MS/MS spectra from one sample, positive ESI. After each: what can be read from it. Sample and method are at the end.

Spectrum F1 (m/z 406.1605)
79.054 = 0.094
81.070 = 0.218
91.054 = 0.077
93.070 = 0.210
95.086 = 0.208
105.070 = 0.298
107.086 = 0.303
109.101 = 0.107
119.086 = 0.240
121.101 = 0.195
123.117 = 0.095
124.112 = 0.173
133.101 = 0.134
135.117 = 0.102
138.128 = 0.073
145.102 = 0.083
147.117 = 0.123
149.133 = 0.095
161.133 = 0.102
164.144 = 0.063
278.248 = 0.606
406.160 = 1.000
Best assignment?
Fragments with one fitting formula: 164.144 C11H18N+, 161.133 C12H17+, 149.133 C11H17+, 147.117 C11H15+, 145.102 C11H13+, 138.128 C9H16N+, 135.117 C10H15+, 133.101 C10H13+, 124.112 C8H14N+, 123.117 C9H15+, 121.101 C9H13+, 119.086 C9H11+, 109.101 C8H13+, 107.086 C8H11+, 105.070 C8H9+, 95.086 C7H11+, 93.070 C7H9+, 91.054 C7H7+, 81.070 C6H9+, 79.054 C6H7+. It comes off at 8.5 min.

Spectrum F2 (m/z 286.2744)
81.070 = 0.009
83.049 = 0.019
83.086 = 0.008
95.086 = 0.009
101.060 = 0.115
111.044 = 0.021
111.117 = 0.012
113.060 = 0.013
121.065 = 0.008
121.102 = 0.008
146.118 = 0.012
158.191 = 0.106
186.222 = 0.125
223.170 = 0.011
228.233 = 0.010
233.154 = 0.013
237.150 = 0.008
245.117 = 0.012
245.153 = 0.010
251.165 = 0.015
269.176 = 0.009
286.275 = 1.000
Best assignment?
C17H36NO2+; most likely C17H36NO2 as [M]+. No structure assigned. Likely class: Fatty Acyls. It comes off at 8.6 min.
Annotated peaks: 286.275 = precursor; 228.233 = C14H30NO+; 186.222 = C12H28N+; 158.191 = C10H24N+; 146.118 = C7H16NO2+; 121.102 = C9H13+; 113.060 = C6H9O2+; 111.117 = C8H15+; 101.060 = C5H9O2+; 95.086 = C7H11+; 83.086 = C6H11+; 83.049 = C5H7O+; 81.070 = C6H9+
Candidates for C17H36NO2 [M]+, with the chance of each: 0.19 CCCCCCCCCC[N+](C)(C)CCCCC(=O)O (in silico); 0.81 something else

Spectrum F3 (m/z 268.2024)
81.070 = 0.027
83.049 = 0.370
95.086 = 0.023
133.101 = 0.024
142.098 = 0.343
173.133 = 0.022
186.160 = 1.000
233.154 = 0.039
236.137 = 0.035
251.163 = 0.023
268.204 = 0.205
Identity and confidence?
Ion formula probably C14H26N3O2+. It comes off at 8.6 min.
Annotated peaks: 268.204 = precursor; 186.160 = C9H20N3O+; 142.098 = C6H12N3O+; 83.049 = C5H7O+

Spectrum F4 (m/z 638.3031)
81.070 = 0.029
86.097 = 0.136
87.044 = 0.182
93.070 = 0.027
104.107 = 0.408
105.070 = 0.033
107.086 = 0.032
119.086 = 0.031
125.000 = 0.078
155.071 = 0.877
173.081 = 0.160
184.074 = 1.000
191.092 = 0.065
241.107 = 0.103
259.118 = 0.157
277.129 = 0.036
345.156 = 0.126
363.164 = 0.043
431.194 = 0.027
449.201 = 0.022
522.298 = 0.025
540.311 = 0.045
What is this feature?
Fragments with one fitting formula: 173.081 C8H13O4+, 155.071 C8H11O3+, 104.107 C5H14NO+, 87.044 C4H7O2+, 86.097 C5H12N+. Possible markers: 104.107 (choline). It comes off at 8.8 min.

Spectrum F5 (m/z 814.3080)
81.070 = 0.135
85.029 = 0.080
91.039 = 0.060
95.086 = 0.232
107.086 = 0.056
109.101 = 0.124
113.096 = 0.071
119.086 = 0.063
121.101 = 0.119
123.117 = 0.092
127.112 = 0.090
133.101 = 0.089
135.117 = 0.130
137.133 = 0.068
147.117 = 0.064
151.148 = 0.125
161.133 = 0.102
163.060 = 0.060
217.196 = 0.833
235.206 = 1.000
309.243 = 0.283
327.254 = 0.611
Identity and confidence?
Fragments with one fitting formula: 163.060 C6H11O5+, 161.133 C12H17+, 151.148 C11H19+, 147.117 C11H15+, 137.133 C10H17+, 135.117 C10H15+, 133.101 C10H13+, 127.112 C8H15O+, 123.117 C9H15+, 121.101 C9H13+, 119.086 C9H11+, 113.096 C7H13O+, 109.101 C8H13+, 107.086 C8H11+, 95.086 C7H11+, 91.039 C3H7O3+, 85.029 C4H5O2+, 81.070 C6H9+. It comes off at 9.1 min.

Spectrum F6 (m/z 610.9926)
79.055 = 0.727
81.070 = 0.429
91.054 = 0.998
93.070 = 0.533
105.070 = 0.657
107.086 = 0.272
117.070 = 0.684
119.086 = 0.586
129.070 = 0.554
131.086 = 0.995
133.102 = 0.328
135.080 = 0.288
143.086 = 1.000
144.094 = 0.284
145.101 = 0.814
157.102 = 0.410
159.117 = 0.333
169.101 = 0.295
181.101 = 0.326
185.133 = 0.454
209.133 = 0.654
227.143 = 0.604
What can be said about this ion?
Fragments with one fitting formula: 169.101 C13H13+, 159.117 C12H15+, 157.102 C12H13+, 145.101 C11H13+, 143.086 C11H11+, 135.080 C9H11O+, 133.102 C10H13+, 131.086 C10H11+, 129.070 C10H9+, 119.086 C9H11+, 117.070 C9H9+, 107.086 C8H11+, 105.070 C8H9+, 93.070 C7H9+, 91.054 C7H7+, 81.070 C6H9+, 79.055 C6H7+. Possible markers: 91.054 (benzyl or tropylium). It comes off at 9.3 min.

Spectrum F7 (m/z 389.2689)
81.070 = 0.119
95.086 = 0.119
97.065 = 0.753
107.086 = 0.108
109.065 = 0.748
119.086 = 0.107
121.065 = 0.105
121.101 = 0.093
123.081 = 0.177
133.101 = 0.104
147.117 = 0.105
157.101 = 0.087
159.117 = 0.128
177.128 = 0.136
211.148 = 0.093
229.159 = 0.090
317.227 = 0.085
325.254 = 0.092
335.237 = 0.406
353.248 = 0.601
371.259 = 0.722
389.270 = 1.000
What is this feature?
Tentatively 12beta-Hydroxy-3-oxochol-4-en-24-oic Acid, CC(CCC(=O)O)C1CCC2C3CCC4=CC(=O)CCC4(C)C3CC(O)C12C or a related isomer (C24H36O4, [M+H]+). It comes off at 9.3 min.
Annotated peaks: 389.270 = precursor; 371.259 = C24H35O3+; 353.248 = C24H33O2+; 335.237 = C24H31O+; 325.254 = C23H33O+; 317.227 = C24H29+; 229.159 = C16H21O+; 211.148 = C16H19+; 177.128 = C12H17O+; 159.117 = C12H15+; 157.101 = C12H13+; 147.117 = C11H15+; 133.101 = C10H13+; 123.081 = C8H11O+; 121.101 = C9H13+; 121.065 = C8H9O+; 119.086 = C9H11+; 109.065 = C7H9O+; 107.086 = C8H11+; 97.065 = C6H9O+; 95.086 = C7H11+; 81.070 = C6H9+
Candidates for C24H36O4 [M+H]+, with the chance of each: 0.34 12beta-Hydroxy-3-oxochol-4-en-24-oic Acid, CC(CCC(=O)O)C1CCC2C3CCC4=CC(=O)CCC4(C)C3CC(O)C12C; 0.09 7alpha-hydroxy-3-oxochol-4-en-24-oate, CC(CCC(=O)O)C1CCC2C3C(O)CC4=CC(=O)CCC4(C)C3CCC12C; 0.06 CC(CCC(=O)O)C1CCC2C3CCC4=CC(=O)CCC4(C)C3(O)CCC12C; 0.06 6beta-Hydroxy-3-oxochol-4-en-24-oic Acid, CC(CCC(=O)O)C1CCC2C3CC(O)C4=CC(=O)CCC4(C)C3CCC12C; 0.45 something else

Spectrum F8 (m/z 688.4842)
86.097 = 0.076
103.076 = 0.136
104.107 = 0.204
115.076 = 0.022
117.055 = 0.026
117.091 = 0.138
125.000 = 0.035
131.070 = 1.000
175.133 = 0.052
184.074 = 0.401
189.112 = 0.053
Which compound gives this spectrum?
Ranked ion formulas (unconfirmed): C37H72NO6P2+ (score 0.50, explains 95%). Assuming C37H72NO6P2+: fragments: 175.133 C9H19O3+, 131.070 C6H11O3+, 117.091 C6H13O2+, 104.107 C5H14NO+, 103.076 C5H11O2+, 86.097 C5H12N+. It comes off at 9.5 min.

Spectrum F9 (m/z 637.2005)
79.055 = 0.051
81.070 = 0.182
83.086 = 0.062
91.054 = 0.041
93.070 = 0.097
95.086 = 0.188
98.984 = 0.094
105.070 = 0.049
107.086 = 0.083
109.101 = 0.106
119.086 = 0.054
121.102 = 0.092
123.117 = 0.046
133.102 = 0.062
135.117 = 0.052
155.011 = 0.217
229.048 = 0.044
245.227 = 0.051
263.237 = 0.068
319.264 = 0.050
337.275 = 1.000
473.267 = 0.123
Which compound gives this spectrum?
Fragments with one fitting formula: 135.117 C10H15+, 133.102 C10H13+, 121.102 C9H13+, 119.086 C9H11+, 109.101 C8H13+, 107.086 C8H11+, 95.086 C7H11+, 93.070 C7H9+, 83.086 C6H11+, 81.070 C6H9+, 79.055 C6H7+. It comes off at 9.6 min.

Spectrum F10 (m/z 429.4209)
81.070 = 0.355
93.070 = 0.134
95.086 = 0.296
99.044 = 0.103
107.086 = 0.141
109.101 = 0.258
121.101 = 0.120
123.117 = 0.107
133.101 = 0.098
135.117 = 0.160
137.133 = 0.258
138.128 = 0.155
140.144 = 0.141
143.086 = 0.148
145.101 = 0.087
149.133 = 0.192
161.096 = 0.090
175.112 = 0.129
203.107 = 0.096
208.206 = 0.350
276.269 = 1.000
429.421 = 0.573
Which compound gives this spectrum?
Tentatively CC(C)=CCNCCCCN(CC=C(C)C)CC1C(C)=CCC2C(C)(C)CCCC12C or a related isomer (C29H52N2, [M+H]+). It comes off at 9.8 min.
Annotated peaks: 429.421 = precursor; 276.269 = C19H34N+; 208.206 = C14H26N+; 149.133 = C11H17+; 145.101 = C11H13+; 143.086 = C11H11+; 140.144 = C9H18N+; 138.128 = C9H16N+; 137.133 = C10H17+; 135.117 = C10H15+; 133.101 = C10H13+; 123.117 = C9H15+; 121.101 = C9H13+; 109.101 = C8H13+; 107.086 = C8H11+; 95.086 = C7H11+; 93.070 = C7H9+; 81.070 = C6H9+
Candidates for C29H52N2 [M+H]+, with the chance of each: 0.19 CC(C)=CCNCCCCN(CC=C(C)C)CC1C(C)=CCC2C(C)(C)CCCC12C; 0.10 CC(C)=CCCC(C)=CCCC(C)=CCNCCCCNCC=C(C)CCC=C(C)C (in silico); 0.71 something else

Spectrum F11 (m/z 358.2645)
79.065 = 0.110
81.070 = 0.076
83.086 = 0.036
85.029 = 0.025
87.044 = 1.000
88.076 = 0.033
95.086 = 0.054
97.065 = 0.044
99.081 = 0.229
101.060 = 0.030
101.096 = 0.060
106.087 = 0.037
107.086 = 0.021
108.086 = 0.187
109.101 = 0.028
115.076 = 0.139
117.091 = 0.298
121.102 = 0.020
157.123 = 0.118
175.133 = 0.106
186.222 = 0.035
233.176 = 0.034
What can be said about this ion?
Fragments with one fitting formula: 157.123 C9H17O2+, 117.091 C6H13O2+, 115.076 C6H11O2+, 101.096 C6H13O+, 99.081 C6H11O+, 95.086 C7H11+, 87.044 C4H7O2+, 81.070 C6H9+. It comes off at 9.8 min.

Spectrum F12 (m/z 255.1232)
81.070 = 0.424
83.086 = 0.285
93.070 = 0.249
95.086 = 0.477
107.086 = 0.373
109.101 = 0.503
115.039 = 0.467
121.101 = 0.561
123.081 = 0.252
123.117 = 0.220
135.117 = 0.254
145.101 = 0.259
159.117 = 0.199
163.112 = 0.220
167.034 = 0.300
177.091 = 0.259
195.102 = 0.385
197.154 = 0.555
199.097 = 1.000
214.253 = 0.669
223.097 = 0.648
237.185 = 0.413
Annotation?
C13H19O5+; most likely C13H18O5 as [M+H]+. No structure assigned. It comes off at 9.9 min.
Annotated peaks: 223.097 = C12H15O4+; 199.097 = C10H15O4+; 195.102 = C11H15O3+; 177.091 = C11H13O2+; 167.034 = C8H7O4+; 163.112 = C11H15O+; 159.117 = C12H15+; 145.101 = C11H13+; 135.117 = C10H15+; 123.117 = C9H15+; 123.081 = C8H11O+; 121.101 = C9H13+; 115.039 = C5H7O3+; 109.101 = C8H13+; 107.086 = C8H11+; 95.086 = C7H11+; 93.070 = C7H9+; 83.086 = C6H11+; 81.070 = C6H9+

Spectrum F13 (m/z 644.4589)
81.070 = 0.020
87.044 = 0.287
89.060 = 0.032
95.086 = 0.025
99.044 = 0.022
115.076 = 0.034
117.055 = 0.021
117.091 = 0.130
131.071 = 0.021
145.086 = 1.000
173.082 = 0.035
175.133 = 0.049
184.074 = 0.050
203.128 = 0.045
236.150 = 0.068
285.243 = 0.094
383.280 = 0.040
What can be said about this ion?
C31H66NO12+; most likely C31H62O12 as [M+NH4]+. No structure assigned. It comes off at 10.0 min.
Annotated peaks: 285.243 = C17H33O3+; 236.150 = C10H22NO5+; 203.128 = C10H19O4+; 175.133 = C9H19O3+; 145.086 = C7H13O3+; 117.091 = C6H13O2+; 87.044 = C4H7O2+

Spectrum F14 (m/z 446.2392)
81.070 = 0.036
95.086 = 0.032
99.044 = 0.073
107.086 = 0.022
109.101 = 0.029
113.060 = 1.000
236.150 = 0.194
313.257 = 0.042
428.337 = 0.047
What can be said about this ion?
Ion formula probably C21H36NO9+. It comes off at 10.0 min.
Annotated peaks: 236.150 = C10H22NO5+; 113.060 = C6H9O2+; 99.044 = C5H7O2+

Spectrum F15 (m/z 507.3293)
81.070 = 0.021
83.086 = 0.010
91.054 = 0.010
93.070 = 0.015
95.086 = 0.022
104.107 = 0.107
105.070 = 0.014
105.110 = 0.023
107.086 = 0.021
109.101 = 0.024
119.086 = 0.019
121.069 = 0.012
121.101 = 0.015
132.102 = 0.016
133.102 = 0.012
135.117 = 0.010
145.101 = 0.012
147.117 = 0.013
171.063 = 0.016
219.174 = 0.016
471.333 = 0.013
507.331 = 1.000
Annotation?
C27H48NaO7+; most likely C27H48O7 as [M+Na]+. No structure assigned. This ion alone may not settle the call. It comes off at 10.8 min.
Annotated peaks: 507.331 = precursor; 471.333 = C26H47O7+; 219.174 = C15H23O+; 171.063 = C6H12NaO4+; 147.117 = C11H15+; 145.101 = C11H13+; 135.117 = C10H15+; 133.102 = C10H13+; 121.101 = C9H13+; 119.086 = C9H11+; 109.101 = C8H13+; 107.086 = C8H11+; 105.070 = C8H9+; 95.086 = C7H11+; 93.070 = C7H9+; 91.054 = C7H7+; 83.086 = C6H11+; 81.070 = C6H9+

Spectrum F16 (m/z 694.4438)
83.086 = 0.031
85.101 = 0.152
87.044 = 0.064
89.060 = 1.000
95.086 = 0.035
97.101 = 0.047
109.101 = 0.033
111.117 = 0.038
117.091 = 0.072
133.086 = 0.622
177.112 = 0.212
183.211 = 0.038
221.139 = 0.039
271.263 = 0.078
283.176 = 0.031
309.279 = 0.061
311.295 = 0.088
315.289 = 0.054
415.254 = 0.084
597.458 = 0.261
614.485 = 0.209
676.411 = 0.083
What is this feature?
Tentatively CCCCCCCCCCCCCOCCOCCOCCOCCOCCOCCOCCOCCOCCOS(=O)(=O)O or a related isomer (C31H64O13S, [M+NH4]+). It comes off at 12.0 min.
Annotated peaks: 597.458 = C31H65O10+; 415.254 = C18H39O10+; 315.289 = C19H39O3+; 311.295 = C20H39O2+; 309.279 = C20H37O2+; 271.263 = C17H35O2+; 177.112 = C8H17O4+; 133.086 = C6H13O3+; 117.091 = C6H13O2+; 97.101 = C7H13+; 89.060 = C4H9O2+; 87.044 = C4H7O2+; 85.101 = C6H13+
Candidates for C31H64O13S [M+NH4]+, with the chance of each: 0.35 CCCCCCCCCCCCCOCCOCCOCCOCCOCCOCCOCCOCCOCCOS(=O)(=O)O; 0.65 something else

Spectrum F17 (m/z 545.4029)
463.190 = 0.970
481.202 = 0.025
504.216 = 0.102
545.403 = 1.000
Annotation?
Ion formula C28H58NaO8+; adduct and structure open. This ion alone may not settle the call. Some main peaks are unassigned, so the spectrum may be mixed. It comes off at 13.1 min.

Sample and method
Source given for the study: environmental samples
MS platform: Q Exactive
Study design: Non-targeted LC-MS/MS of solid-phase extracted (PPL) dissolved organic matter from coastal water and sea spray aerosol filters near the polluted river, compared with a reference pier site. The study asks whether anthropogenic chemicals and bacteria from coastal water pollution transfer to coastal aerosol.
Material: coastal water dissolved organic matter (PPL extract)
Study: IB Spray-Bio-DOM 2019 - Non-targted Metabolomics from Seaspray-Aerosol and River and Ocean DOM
